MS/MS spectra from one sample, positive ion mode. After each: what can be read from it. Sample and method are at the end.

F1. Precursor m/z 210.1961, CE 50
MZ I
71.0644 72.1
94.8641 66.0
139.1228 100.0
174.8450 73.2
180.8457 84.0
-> Ion formula probably C12H24N3+. This scan alone may not settle the call. Some main peaks are unassigned, so the spectrum may be mixed. It comes off at 10.7 min.

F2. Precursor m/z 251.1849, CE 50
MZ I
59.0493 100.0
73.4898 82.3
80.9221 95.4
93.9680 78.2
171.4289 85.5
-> Ion formula probably C12H27O5+. Some main peaks are unassigned, so the spectrum may be mixed. It comes off at 10.7 min.

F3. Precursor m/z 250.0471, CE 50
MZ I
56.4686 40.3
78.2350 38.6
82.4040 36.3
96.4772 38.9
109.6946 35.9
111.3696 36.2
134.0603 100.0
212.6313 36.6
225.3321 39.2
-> The ion is C8H13NO6P+. This scan alone may not settle the call. Some main peaks are unassigned, so the spectrum may be mixed. It comes off at 10.7 min.

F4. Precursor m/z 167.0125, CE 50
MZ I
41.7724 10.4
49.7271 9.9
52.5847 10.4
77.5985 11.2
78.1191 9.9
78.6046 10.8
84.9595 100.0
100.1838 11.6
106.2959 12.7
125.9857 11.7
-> Reads as inorganic or metal-containing ion. This scan alone may not settle the call. It comes off at 10.7 min.

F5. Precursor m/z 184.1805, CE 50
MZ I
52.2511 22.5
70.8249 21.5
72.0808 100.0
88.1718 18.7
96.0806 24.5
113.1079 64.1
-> The ion is C10H22N3+. It comes off at 10.7 min.
Peaks: 113.1079 C6H13N2+ loss of C4H9N; 96.0806 C6H10N+ loss of C4H12N2; 72.0808 C4H10N+

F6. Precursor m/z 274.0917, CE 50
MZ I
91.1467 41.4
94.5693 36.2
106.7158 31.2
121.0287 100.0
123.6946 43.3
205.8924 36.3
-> The ion is C11H16NO7+. This scan alone may not settle the call. Some main peaks are unassigned, so the spectrum may be mixed. It comes off at 10.7 min.

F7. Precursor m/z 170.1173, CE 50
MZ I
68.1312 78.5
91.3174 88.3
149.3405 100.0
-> The ion is C9H16NO2+. This scan alone may not settle the call. Some main peaks are unassigned, so the spectrum may be mixed. It comes off at 10.7 min.

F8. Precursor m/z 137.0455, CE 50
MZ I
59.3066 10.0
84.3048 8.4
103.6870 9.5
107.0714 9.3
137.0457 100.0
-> The ion is C5H5N4O+. This scan alone may not settle the call. It comes off at 10.7 min.

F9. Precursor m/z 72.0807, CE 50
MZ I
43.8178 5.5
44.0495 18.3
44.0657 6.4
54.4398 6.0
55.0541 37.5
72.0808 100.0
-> Likely formula C4H9N ([M+H]+, ion C4H10N+). It comes off at 10.7 min.
Structure candidates for C4H9N [M+H]+, most likely first: Pyrrolidine, C1CCNC1 (0.18); other (0.82)
Peaks: 72.0808 precursor; 55.0541 C4H7+ loss of NH3; 44.0495 C2H6N+ loss of C2H4

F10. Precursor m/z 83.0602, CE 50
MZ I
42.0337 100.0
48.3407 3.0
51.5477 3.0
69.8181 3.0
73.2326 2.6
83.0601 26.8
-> The ion is C4H7N2+. This scan alone may not settle the call. It comes off at 10.7 min.
Peaks: 83.0601 precursor; 42.0337 C2H4N+ loss of C2H3N

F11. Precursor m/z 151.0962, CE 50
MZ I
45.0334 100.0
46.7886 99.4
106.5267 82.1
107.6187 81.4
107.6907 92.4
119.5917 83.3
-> The ion is C6H15O4+. This scan alone may not settle the call. Some main peaks are unassigned, so the spectrum may be mixed. It comes off at 10.7 min.

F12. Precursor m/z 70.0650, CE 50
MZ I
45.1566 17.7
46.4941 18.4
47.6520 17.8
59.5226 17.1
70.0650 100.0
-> Ion formula probably C4H8N+. This scan alone may not settle the call. It comes off at 10.7 min.

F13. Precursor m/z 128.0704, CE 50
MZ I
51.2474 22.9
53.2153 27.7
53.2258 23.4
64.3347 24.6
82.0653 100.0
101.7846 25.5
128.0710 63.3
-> The ion is C6H10NO2+. This scan alone may not settle the call. It comes off at 10.7 min.

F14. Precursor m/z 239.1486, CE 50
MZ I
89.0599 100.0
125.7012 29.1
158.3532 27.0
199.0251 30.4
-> The ion is C10H23O6+. This scan alone may not settle the call. It comes off at 10.7 min.
Structure candidates for C10H22O6 [M+H]+, most likely first: pentaethylene glycol, OCCOCCOCCOCCOCCO (0.41); other (0.59)
Peaks: 89.0599 C4H9O2+

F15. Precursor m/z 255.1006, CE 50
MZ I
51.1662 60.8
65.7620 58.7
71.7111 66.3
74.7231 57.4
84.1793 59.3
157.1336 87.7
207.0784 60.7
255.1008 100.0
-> Ion formula probably C8H19N2O5S+. This scan alone may not settle the call. Some main peaks are unassigned, so the spectrum may be mixed. It comes off at 10.7 min.

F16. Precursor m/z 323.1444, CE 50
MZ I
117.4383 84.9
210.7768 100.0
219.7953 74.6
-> Ion formula probably C12H23N2O8+. This scan alone may not settle the call. Some main peaks are unassigned, so the spectrum may be mixed. It comes off at 10.7 min.

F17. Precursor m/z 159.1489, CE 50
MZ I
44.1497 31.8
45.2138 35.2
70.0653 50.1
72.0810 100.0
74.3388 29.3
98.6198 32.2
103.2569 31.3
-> Likely formula C8H18N2O ([M+H]+, ion C8H19N2O+). Some main peaks are unassigned, so the spectrum may be mixed. The spectrum may be mixed. It comes off at 10.7 min.

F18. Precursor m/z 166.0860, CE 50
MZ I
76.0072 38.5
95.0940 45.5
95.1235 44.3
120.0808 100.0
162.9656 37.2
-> Likely formula C9H11NO2 ([M+H]+, ion C9H12NO2+). Some main peaks are unassigned, so the spectrum may be mixed. It comes off at 10.7 min.

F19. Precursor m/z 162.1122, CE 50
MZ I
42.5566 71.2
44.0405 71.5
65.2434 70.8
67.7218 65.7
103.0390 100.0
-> The ion is C7H16NO3+. This scan alone may not settle the call. Some main peaks are unassigned, so the spectrum may be mixed. The spectrum may be mixed. It comes off at 10.7 min.

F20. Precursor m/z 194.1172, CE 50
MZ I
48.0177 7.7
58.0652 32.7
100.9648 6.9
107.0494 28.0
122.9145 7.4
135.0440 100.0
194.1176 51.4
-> Mass differences fit C3H9N to 135.0440. Small ions: 107.0494 C7H7O+, 58.0652 C3H8N+. It comes off at 10.7 min.

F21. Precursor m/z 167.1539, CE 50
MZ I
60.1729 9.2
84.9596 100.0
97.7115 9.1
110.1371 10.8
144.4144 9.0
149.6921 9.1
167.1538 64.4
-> Reads as inorganic or metal-containing ion. This scan alone may not settle the call. The spectrum may be mixed. It comes off at 10.7 min.

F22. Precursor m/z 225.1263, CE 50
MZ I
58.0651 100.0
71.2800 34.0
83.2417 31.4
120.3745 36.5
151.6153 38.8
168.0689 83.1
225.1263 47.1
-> The ion is C8H21N2O3S+. It comes off at 10.7 min.
Structure candidates for C8H21N2O3S [M]+, most likely first: 3-aminopropyl-dimethyl-(3-sulfopropyl)azanium, C[N+](C)(CCCN)CCCS(=O)(=O)O (0.30); other (0.70)
Peaks: 225.1263 precursor; 168.0689 C5H14NO3S+ loss of C3H7N; 58.0651 C3H8N+

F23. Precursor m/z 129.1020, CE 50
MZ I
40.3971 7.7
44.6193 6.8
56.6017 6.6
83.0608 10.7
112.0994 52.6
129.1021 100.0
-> The ion is C6H13N2O+. May be an in-source fragment. It comes off at 10.7 min.
Peaks: 129.1021 precursor; 83.0608 C4H7N2+ loss of C2H6O

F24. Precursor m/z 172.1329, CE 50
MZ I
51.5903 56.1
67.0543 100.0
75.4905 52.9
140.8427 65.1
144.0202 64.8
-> The ion is C9H18NO2+. Some main peaks are unassigned, so the spectrum may be mixed. It comes off at 10.7 min.

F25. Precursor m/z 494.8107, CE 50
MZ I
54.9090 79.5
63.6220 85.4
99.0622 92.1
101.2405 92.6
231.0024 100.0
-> Reads as inorganic or metal-containing ion. This scan alone may not settle the call. It comes off at 10.7 min.

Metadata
Organism: Homo sapiens (uninfected)
Mass spectrometer: Thermo Orbitrap Exploris 240
Time: 8 h
Treatment: vehicle (DMSO)
Health: uninfected
Material: red blood cells
This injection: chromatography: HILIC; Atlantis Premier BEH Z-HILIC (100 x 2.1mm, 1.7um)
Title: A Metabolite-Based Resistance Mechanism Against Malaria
